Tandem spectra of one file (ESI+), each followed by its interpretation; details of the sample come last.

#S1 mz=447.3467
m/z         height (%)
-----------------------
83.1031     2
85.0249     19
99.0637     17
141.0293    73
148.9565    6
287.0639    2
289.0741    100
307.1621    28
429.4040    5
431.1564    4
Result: Tentative composition C28H47O4+. This scan alone may not settle the call. Much of the strong signal is not assigned to this ion. Elutes at 5131 s.

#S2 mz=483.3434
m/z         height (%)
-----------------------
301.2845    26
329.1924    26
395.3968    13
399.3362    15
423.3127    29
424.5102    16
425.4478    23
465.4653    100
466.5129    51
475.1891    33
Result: Tentative composition C29H48NaO4+. This ion alone may not settle the call. Elutes at 5125 s.

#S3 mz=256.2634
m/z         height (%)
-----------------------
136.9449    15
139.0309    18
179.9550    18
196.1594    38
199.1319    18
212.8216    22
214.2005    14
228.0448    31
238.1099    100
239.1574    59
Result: Tentative composition C16H34NO+. Much of the strong signal is not assigned to this ion. Elutes at 5118 s.

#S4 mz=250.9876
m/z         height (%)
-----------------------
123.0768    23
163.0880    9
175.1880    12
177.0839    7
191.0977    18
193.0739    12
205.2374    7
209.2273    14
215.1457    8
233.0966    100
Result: Likely inorganic or metal-containing ion. This scan alone may not settle the call. Elutes at 5126 s.

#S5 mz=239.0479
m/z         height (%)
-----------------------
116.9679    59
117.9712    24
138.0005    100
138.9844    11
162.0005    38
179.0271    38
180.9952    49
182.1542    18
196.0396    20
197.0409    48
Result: Likely inorganic or metal-containing ion. This scan alone may not settle the call. Elutes at 5135 s.

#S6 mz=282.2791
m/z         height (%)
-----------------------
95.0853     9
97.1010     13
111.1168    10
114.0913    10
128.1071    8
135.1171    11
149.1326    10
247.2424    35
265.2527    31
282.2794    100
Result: Tentatively the lipid FA 18:1 amide (C18H35NO, [M+H]+). Elutes at 5138 s.
Assigned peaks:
  95.0853 C7H11+
  97.1010 C7H13+
  111.1168 C8H15+
  114.0913 C6H12NO+
  128.1071 C7H14NO+
  135.1171 C10H15+
  149.1326 C11H17+
  247.2424 C18H31+
  265.2527 C18H33O+
  282.2794 C18H36NO+ precursor

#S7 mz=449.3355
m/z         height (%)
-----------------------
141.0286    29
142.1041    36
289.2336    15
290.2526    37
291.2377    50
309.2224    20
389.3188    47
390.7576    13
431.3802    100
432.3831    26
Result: Tentative composition C26H45N2O4+. This scan alone may not settle the call. Much of the strong signal is not assigned to this ion. Elutes at 5148 s.

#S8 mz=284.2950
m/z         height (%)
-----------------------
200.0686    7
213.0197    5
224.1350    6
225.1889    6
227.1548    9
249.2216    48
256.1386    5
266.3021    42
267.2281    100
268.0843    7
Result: Tentative composition C18H38NO+. Much of the strong signal is not assigned to this ion. Elutes at 5129 s.

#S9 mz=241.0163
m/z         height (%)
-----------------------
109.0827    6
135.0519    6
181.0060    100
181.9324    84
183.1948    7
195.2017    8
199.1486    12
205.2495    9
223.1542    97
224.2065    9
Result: Likely inorganic or metal-containing ion. This scan alone may not settle the call. Elutes at 5121 s.

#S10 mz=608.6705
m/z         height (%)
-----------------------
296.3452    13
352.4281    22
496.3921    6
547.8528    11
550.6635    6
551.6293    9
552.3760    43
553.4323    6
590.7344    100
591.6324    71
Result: Likely inorganic or metal-containing ion. Elutes at 5112 s.

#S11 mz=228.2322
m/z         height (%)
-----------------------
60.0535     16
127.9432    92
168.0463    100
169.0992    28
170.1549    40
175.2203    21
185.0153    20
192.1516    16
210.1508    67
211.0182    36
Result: Tentative composition C14H30NO+. This scan alone may not settle the call. Much of the strong signal is not assigned to this ion. Elutes at 5119 s.

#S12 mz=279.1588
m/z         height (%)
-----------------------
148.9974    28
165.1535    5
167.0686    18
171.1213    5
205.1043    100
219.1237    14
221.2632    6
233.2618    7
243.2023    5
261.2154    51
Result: Composition C16H23O4+; not identified further. This scan alone may not settle the call. Much of the strong signal is not assigned to this ion. Elutes at 5150 s.

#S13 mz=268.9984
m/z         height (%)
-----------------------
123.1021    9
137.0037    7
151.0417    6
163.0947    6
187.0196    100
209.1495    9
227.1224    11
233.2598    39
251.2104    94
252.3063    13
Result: Probably not a sample metabolite as such: salt cluster ion, C6H9O6Na4+. This scan alone may not settle the call. Elutes at 5154 s.

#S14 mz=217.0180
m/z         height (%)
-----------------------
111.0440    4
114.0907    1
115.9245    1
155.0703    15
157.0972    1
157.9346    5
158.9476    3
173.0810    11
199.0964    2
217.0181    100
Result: Small ions: 111.0440 C6H7O2+. Formula: undetermined. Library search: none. Elutes at 5115 s.

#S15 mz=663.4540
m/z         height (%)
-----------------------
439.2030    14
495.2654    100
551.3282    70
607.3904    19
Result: Tentatively Tris(2,4-di-tert-butylphenyl)phosphate, CC(C)(C)c1ccc(OP(=O)(Oc2ccc(C(C)(C)C)cc2C(C)(C)C)Oc2ccc(C(C)(C)C)cc2C(C)(C)C)c(C(C)(C)C)c1 (C42H63O4P, [M+H]+). Likely class: Organic phosphoric acids and derivatives. Elutes at 5141 s.
Candidates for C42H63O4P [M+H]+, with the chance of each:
  Tris(2,4-di-tert-butylphenyl)phosphate, CC(C)(C)c1ccc(OP(=O)(Oc2ccc(C(C)(C)C)cc2C(C)(C)C)Oc2ccc(C(C)(C)C)cc2C(C)(C)C)c(C(C)(C)C)c1, p=0.54
  tris(3,5-ditert-butylphenyl) phosphate, CC(C)(C)c1cc(OP(=O)(Oc2cc(C(C)(C)C)cc(C(C)(C)C)c2)Oc2cc(C(C)(C)C)cc(C(C)(C)C)c2)cc(C(C)(C)C)c1, p=0.04
  something else, p=0.42
Assigned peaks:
  439.2030 C26H32O4P+
  495.2654 C30H40O4P+
  551.3282 C34H48O4P+
  607.3904 C38H56O4P+

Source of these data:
Sample origin: Homo sapiens
Acquired on: LTQ Orbitrap Velos
Preparation in this study: MPLEx chloroform/methanol extraction; lipid (organic) phase dried and analysed by LC-MS/MS in positive mode on an LTQ Orbitrap Velos.
Study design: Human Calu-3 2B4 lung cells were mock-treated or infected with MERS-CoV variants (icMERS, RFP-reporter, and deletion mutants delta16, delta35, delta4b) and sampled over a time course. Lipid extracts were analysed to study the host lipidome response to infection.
Material: Calu-3 2B4 cells
Treatment: MERS-CoV delta35 mutant infection
Method: lipidomics, positive mode
Time: 12 hours
Data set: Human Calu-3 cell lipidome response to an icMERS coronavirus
